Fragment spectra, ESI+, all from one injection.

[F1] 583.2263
295.0945 ... 100
341.1002 ... 15
313.1053 ... 12
198.1132 ... 7 "C10H16NO3+"
243.1346 ... 6 "C11H19N2O4+"
86.0972 ... 5 "C5H12N+"
176.0572 ... 5 "C7H6N5O+"
323.0893 ... 5
197.1293 ... 4
182.0819 ... 3
110.0719 ... 3
146.0604 ... 3
422.3025 ... 3
438.2968 ... 2
-> Likely formula C26H30N8O8 ([M+H]+, ion C26H31N8O8+). Likely class: Carboxylic acids and derivatives. Observed at 10.1 min.

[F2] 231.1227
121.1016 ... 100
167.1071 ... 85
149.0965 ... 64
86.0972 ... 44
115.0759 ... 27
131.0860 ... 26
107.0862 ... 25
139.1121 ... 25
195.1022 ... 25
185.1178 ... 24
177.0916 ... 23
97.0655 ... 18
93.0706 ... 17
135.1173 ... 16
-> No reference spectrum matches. No formula scored well. Neutral losses: 2 H2O to 195.1022, CH2O2 to 185.1178, 3 H2O to 177.0916, CH2O2 + H2O to 167.1071. By mass alone: 121.1016 C9H13+, 107.0862 C8H11+, 97.0655 C6H9O+, 93.0706 C7H9+, 86.0972 C5H12N+. Commonly read as 86.0972 (leucine or isoleucine immonium), though other structures fit. Observed at 10.1 min.

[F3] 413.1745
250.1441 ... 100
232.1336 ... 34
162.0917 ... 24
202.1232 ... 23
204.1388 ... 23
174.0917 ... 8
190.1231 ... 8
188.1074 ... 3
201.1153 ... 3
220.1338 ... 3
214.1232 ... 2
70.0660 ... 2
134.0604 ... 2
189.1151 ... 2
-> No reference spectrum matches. Tentative formulas, best first: C19H29N2O6S+ 0.33; C22H26ClN4O2+ 0.13. Observed at 10.1 min.

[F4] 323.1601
182.0815 ... 100 "C9H12NO3+"
164.0708 ... 97 "C9H10NO2+"
177.0551 ... 24 "C10H9O3+"
124.0761 ... 20 "C7H10NO+"
136.0760 ... 4 "C8H10NO+"
145.0288 ... 2
183.0850 ... 2
-> Best ion formula, uncertain: C16H23N2O5+. Observed at 10.2 min.

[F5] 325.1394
202.1079 ... 100 "C9H16NO4+"
124.0398 ... 25 "C6H6NO2+"
164.0710 ... 22 "C9H10NO2+"
182.0818 ... 18 "C9H12NO3+"
177.0553 ... 10 "C10H9O3+"
178.0586 ... 7
184.0983 ... 7 "C9H14NO3+"
165.0744 ... 4
183.0854 ... 3
142.0867 ... 3
176.0712 ... 3
124.0762 ... 3
116.0348 ... 3
-> Likely formula C15H20N2O6 ([M+H]+, ion C15H21N2O6+). This scan alone may not settle the call. Observed at 10.2 min.

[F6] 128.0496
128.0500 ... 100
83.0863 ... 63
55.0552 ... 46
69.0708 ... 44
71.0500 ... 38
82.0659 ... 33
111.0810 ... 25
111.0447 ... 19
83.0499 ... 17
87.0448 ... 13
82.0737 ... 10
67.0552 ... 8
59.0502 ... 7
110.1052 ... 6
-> Best ion formula, uncertain: C9H6N+. This ion alone may not settle the call. Some main peaks are unassigned, so the spectrum may be mixed. Observed at 10.2 min.

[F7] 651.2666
148.0759 ... 100 "C9H10NO+"
140.0709 ... 93 "C7H10NO2+"
287.1395 ... 55 "C16H19N2O3+"
303.1344 ... 49 "C16H19N2O4+"
448.1882 ... 15 "C25H26N3O5+"
122.0605 ... 9 "C7H8NO+"
285.1241 ... 8 "C16H17N2O3+"
449.1955 ... 6 "C22H29N2O8+"
313.1188 ... 6 "C17H17N2O4+"
474.1673 ... 6 "C26H24N3O6+"
406.1770 ... 5 "C23H24N3O4+"
174.0554 ... 4 "C10H8NO2+"
146.0603 ... 4 "C9H8NO+"
243.1133 ... 4
-> Likely formula C33H38N4O10 ([M+H]+, ion C33H39N4O10+). Observed at 10.2 min.

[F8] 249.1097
121.1016 ... 100 "C9H13+"
249.1103 ... 92 "C12H18NaO4+ (precursor)"
167.1071 ... 71 "C10H15O2+"
149.0965 ... 51 "C10H13O+"
139.1121 ... 32 "C9H15O+"
107.0861 ... 28 "C8H11+"
131.0860 ... 26 "C10H11+"
185.1178 ... 25 "C10H17O3+"
93.0706 ... 24 "C7H9+"
81.0707 ... 20 "C6H9+"
195.1022 ... 17 "C11H15O3+"
95.0862 ... 16 "C7H11+"
67.0551 ... 14 "C5H7+"
177.0914 ... 13 "C11H13O2+"
-> Best ion formula, uncertain: C12H18NaO4+. This ion alone may not settle the call. Observed at 10.2 min.

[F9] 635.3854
89.0604 ... 100 "C4H9O2+"
133.0863 ... 36 "C6H13O3+"
87.0448 ... 14 "C4H7O2+"
177.1126 ... 3
271.0972 ... 3
131.0706 ... 2
73.0657 ... 2
-> [M+H]+ of C28H58O15, probably HO-PEG14-OH, OCCOCCOCCOCCOCCOCCOCCOCCOCCOCCOCCOCCOCCOCCO. Likely class: Organooxygen compounds. Observed at 10.2 min.
Ranked candidates for C28H58O15 [M+H]+: HO-PEG14-OH, OCCOCCOCCOCCOCCOCCOCCOCCOCCOCCOCCOCCOCCOCCO 0.83; not listed 0.17

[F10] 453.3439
209.1174 ... 100 "C12H17O3+"
191.1069 ... 50 "C12H15O2+"
85.0654 ... 41 "C5H9O+"
131.0857 ... 36 "C10H11+"
227.1278 ... 25
149.0963 ... 20 "C10H13O+"
167.1068 ... 16 "C10H15O2+"
163.1119 ... 11 "C11H15O+"
145.1014 ... 10 "C11H13+"
435.3340 ... 9 "C24H43N4O3+"
453.3455 ... 7 "C24H45N4O4+ (precursor)"
121.0651 ... 6 "C8H9O+"
210.1209 ... 5
165.0912 ... 5 "C10H13O2+"
-> [M+H]+ of C24H44N4O4; a weak lead is O=C1CCCCCNC(=O)CCCCCNC(=O)CCCCCNC(=O)CCCCCN1 or something close to it. Likely class: Lactams. This scan alone may not settle the call. Observed at 10.2 min.
Ranked candidates for C24H44N4O4 [M+H]+: O=C1CCCCCNC(=O)CCCCCNC(=O)CCCCCNC(=O)CCCCCN1 0.36; not listed 0.64

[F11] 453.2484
209.1174 ... 100 "C12H17O3+"
191.1068 ... 68 "C12H15O2+"
85.0654 ... 65 "C5H9O+"
131.0857 ... 48 "C10H11+"
149.0962 ... 34 "C10H13O+"
167.1068 ... 24 "C10H15O2+"
227.1278 ... 19 "C12H19O4+"
163.1119 ... 18 "C11H15O+"
145.1013 ... 16 "C11H13+"
121.0651 ... 9 "C8H9O+"
165.0912 ... 7 "C10H13O2+"
111.0444 ... 7 "C6H7O2+"
71.0499 ... 6 "C4H7O+"
121.1014 ... 6 "C9H13+"
-> Best ion formula, uncertain: C24H37O8+. Observed at 10.2 min.

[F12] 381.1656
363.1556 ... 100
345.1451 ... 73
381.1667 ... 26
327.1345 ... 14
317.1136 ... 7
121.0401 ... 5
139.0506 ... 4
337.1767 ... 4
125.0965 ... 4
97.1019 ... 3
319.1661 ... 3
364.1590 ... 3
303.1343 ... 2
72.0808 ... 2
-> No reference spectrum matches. Tentative formulas, best first: C18H25N2O7+ 0.79. If right, neutral C18H24N2O7, [M+H]+. If C18H25N2O7+: peaks explained: 363.1556 C18H23N2O6+, 345.1451 C18H21N2O5+, 327.1345 C18H19N2O4+, 317.1136 C16H17N2O5+, 139.0506 C6H7N2O2+, 121.0401 C6H5N2O+. Neutral losses: H2O to 363.1556, 2 H2O to 345.1451, 3 H2O to 327.1345. Observed at 10.2 min.

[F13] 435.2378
209.1176 ... 100 "C12H17O3+"
131.0860 ... 83 "C10H11+"
191.1072 ... 62 "C12H15O2+"
149.0965 ... 44 "C10H13O+"
85.0655 ... 26 "C5H9O+"
145.1016 ... 24 "C11H13+"
163.1121 ... 19 "C11H15O+"
121.0653 ... 17 "C8H9O+"
114.0667 ... 14
209.0795 ... 13
107.0862 ... 13 "C8H11+"
167.1071 ... 12 "C10H15O2+"
71.0500 ... 11 "C4H7O+"
165.0915 ... 11 "C10H13O2+"
-> Best ion formula, uncertain: C24H35O7+. This ion alone may not settle the call. Observed at 10.2 min.

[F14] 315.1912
84.0815 ... 100 "C5H10N+"
110.0970 ... 48 "C7H12N+"
112.1126 ... 35 "C7H14N+"
58.0661 ... 29 "C3H8N+"
70.0660 ... 22 "C4H8N+"
173.1289 ... 21 "C8H17N2O2+"
127.1234 ... 19 "C7H15N2+"
130.0867 ... 15 "C6H12NO2+"
156.1023 ... 14 "C8H14NO2+"
199.1087 ... 12 "C9H15N2O3+"
86.0972 ... 12 "C5H12N+"
154.0866 ... 11 "C8H12NO2+"
128.0710 ... 10 "C6H10NO2+"
136.0760 ... 9 "C8H10NO+"
-> Best ion formula, uncertain: C15H27N2O5+. This spectrum alone may not be enough to confirm it. Observed at 10.2 min.

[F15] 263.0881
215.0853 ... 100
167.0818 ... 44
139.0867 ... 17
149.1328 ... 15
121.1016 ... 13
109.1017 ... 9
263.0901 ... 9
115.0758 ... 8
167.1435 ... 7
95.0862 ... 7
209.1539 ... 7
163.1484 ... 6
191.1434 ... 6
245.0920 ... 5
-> Best ion formula, uncertain: C12H16NaO5+. This ion alone may not settle the call. Some main peaks are unassigned, so the spectrum may be mixed. Observed at 10.2 min.

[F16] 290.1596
169.0864 ... 100 "C9H13O3+"
127.0759 ... 36 "C7H11O2+"
101.0604 ... 25 "C5H9O2+"
146.0275 ... 23
139.1121 ... 23 "C9H15O+"
227.1286 ... 22 "C12H19O4+"
167.1072 ... 22 "C10H15O2+"
212.1374 ... 19
109.0653 ... 17 "C7H9O+"
211.1334 ... 17 "C12H19O3+"
194.1269 ... 17
121.1017 ... 16 "C9H13+"
193.1230 ... 16 "C12H17O2+"
111.0446 ... 16 "C6H7O2+"
-> Likely formula C13H20O6 ([M+NH4]+, ion C13H24NO6+). This scan alone may not settle the call. Observed at 10.2 min.

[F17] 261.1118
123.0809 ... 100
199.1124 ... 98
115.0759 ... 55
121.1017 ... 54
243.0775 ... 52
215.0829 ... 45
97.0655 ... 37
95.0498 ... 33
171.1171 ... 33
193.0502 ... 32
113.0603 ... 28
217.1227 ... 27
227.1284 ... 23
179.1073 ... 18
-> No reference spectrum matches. Tentative formulas, best first: C15H17O4+ 0.80. If C15H17O4+: fragment formulas: 217.1227 C14H17O2+, 199.1124 C14H15O+, 193.0502 C10H9O4+, 179.1073 C11H15O2+, 171.1171 C13H15+, 123.0809 C8H11O+, 121.1017 C9H13+, 115.0759 C6H11O2+, 113.0603 C6H9O2+, 97.0655 C6H9O+, 95.0498 C6H7O+. Neutral losses: CO2 to 217.1227, C5H8 to 193.0502. Observed at 10.2 min.

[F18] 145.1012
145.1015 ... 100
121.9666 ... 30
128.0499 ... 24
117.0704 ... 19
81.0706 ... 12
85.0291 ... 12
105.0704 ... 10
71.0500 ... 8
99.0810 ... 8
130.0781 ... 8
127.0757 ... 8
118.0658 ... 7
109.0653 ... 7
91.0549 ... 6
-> Ion formula C11H13+; adduct and structure open. This ion alone may not settle the call. Observed at 10.2 min.

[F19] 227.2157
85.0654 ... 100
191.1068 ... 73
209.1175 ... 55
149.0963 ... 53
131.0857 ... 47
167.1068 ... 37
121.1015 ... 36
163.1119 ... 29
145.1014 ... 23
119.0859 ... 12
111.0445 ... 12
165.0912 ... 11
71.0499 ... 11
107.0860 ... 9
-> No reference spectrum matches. No formula scored well. Observed at 10.2 min.

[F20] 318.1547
132.0295 ... 100 "C4H6NO4+"
86.0244 ... 22 "C3H4NO2+"
272.1502 ... 19 "C13H22NO5+"
84.0452 ... 14 "C4H6NO+"
130.0503 ... 13 "C5H8NO3+"
254.1395 ... 12 "C13H20NO4+"
226.1443 ... 12 "C12H20NO3+"
102.0556 ... 12 "C4H8NO2+"
89.0604 ... 10 "C4H9O2+"
148.0608 ... 9 "C5H10NO4+"
125.0966 ... 8 "C8H13O+"
189.1126 ... 8 "C9H17O4+"
318.1540 ... 8 "C14H24NO7+ (precursor)"
187.1335 ... 7 "C10H19O3+"
-> Likely formula C14H23NO7 ([M+H]+, ion C14H24NO7+). Observed at 10.2 min.

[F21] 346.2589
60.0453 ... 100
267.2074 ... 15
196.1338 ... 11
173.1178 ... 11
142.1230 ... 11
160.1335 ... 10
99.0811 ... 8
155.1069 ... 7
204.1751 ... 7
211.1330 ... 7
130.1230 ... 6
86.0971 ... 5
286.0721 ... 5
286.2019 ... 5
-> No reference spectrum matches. Tentative formulas, best first: C18H36NO5+ 0.87. If right, neutral C18H35NO5, [M+H]+. If C18H36NO5+: fragments: 286.2019 C15H28NO4+, 173.1178 C9H17O3+, 160.1335 C8H18NO2+, 155.1069 C9H15O2+, 142.1230 C8H16NO+, 130.1230 C7H16NO+, 99.0811 C6H11O+, 86.0971 C5H12N+, 60.0453 C2H6NO+. Observed at 10.3 min.

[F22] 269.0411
148.0219 ... 100 "C8H6NS+"
110.0606 ... 13 "C6H8NO+"
122.0275 ... 11 "C3H8NO2S+"
179.9940 ... 7 "C8H6NS2+"
86.0972 ... 6
205.1226 ... 6
109.1017 ... 5 "C8H13+"
151.9838 ... 5 "C3H6NO2S2+"
118.0657 ... 4 "C8H8N+"
187.1123 ... 4
233.1163 ... 4
138.0553 ... 4 "C7H8NO2+"
81.0707 ... 4 "C6H9+"
123.0809 ... 4
-> Best ion formula, uncertain: C11H13N2O2S2+. This scan alone may not settle the call. Observed at 10.3 min.

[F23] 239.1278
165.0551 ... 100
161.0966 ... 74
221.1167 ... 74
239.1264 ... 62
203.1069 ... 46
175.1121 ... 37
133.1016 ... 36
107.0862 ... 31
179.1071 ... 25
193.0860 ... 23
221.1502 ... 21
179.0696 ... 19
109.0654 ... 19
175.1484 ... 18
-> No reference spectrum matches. No formula scored well. Neutral losses: 2 H2O to 203.1069, C2H4O2 to 179.1071, CH2O2 + H2O to 175.1121, C5H8O4 to 107.0862. By mass alone: 133.1016 C10H13+, 109.0654 C7H9O+, 107.0862 C8H11+. Observed at 10.3 min.

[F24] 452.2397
146.0815 ... 100 "C6H12NO3+"
156.0771 ... 69 "C6H10N3O2+"
259.1658 ... 52 "C12H23N2O4+"
110.0719 ... 35 "C5H8N3+"
86.0971 ... 25 "C5H12N+"
100.0763 ... 22 "C5H10NO+"
70.0660 ... 19 "C4H8N+"
213.1241 ... 12 "C10H17N2O3+"
241.1552 ... 8 "C12H21N2O3+"
331.1295 ... 7
225.1104 ... 7 "C7H17N2O6+"
116.0712 ... 6 "C5H10NO2+"
213.1601 ... 6 "C11H21N2O2+"
239.1398 ... 5 "C12H19N2O3+"
-> Likely formula C22H33N3O7 ([M+H]+, ion C22H34N3O7+). Observed at 10.3 min.

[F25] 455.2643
209.1179 ... 100 "C12H17O3+"
85.0656 ... 68 "C5H9O+"
191.1073 ... 66 "C12H15O2+"
227.1282 ... 49 "C12H19O4+"
131.0860 ... 28 "C10H11+"
149.0966 ... 23 "C10H13O+"
167.1071 ... 22 "C10H15O2+"
193.1232 ... 22 "C12H17O2+"
133.1016 ... 20 "C10H13+"
163.1122 ... 14 "C11H15O+"
145.1016 ... 12 "C11H13+"
71.0500 ... 10 "C4H7O+"
211.1319 ... 9
84.0816 ... 9
-> Best ion formula, uncertain: C24H39O8+. Observed at 10.3 min.

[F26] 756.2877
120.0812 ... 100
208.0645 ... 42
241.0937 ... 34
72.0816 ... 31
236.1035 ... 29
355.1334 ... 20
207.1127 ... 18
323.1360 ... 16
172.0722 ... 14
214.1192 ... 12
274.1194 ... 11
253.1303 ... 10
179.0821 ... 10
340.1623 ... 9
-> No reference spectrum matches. No formula scored well. By mass alone: 172.0722 C6H10N3O3+, 120.0812 C8H10N+, 72.0816 C4H10N+. Commonly read as 120.0812 (phenylalanine immonium), though other structures fit. Observed at 10.3 min.

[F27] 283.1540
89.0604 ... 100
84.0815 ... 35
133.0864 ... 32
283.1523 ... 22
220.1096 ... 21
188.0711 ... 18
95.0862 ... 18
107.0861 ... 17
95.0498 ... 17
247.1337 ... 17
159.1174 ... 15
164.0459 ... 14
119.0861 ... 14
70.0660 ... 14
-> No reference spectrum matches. No formula scored well. Neutral losses: 2 H2O to 247.1337. By mass alone: 159.1174 C12H15+, 119.0861 C9H11+, 107.0861 C8H11+, 95.0862 C7H11+, 95.0498 C6H7O+, 89.0604 C4H9O2+, 84.0815 C5H10N+, 70.0660 C4H8N+. Commonly read as 89.0604 (polyethylene glycol unit), 84.0815 (lysine or pipecolate immonium), though other structures fit. Observed at 10.3 min.

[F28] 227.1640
85.0654 ... 100 "C5H9O+"
191.1068 ... 78
149.0962 ... 57 "C10H13O+"
209.1174 ... 55
131.0857 ... 49 "C10H11+"
121.1015 ... 46 "C9H13+"
167.1068 ... 38 "C10H15O2+"
163.1119 ... 33 "C11H15O+"
145.1014 ... 26 "C11H13+"
119.0859 ... 14 "C9H11+"
111.0445 ... 12 "C6H7O2+"
71.0499 ... 11 "C4H7O+"
107.0860 ... 11 "C8H11+"
165.0912 ... 11 "C10H13O2+"
-> Likely formula C13H22O3 ([M+H]+, ion C13H23O3+). Observed at 10.3 min.

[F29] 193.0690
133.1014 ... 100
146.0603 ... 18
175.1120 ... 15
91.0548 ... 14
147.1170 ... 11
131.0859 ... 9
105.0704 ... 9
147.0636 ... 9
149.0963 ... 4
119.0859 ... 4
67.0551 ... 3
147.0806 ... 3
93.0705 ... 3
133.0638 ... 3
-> Ion formula C10H10NO3+; adduct and structure open. The selected precursor is its M+1 isotope peak. Observed at 10.3 min.

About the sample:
Sample origin: Mus musculus
Instrument: Q-Exactive
Study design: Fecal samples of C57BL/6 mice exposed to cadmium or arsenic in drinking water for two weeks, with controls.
Sample: medium: drinking water; time: 2 weeks exposure; method: nanoLC Q-Exactive positive DDA; material: feces; strain: C57BL/6
Dataset: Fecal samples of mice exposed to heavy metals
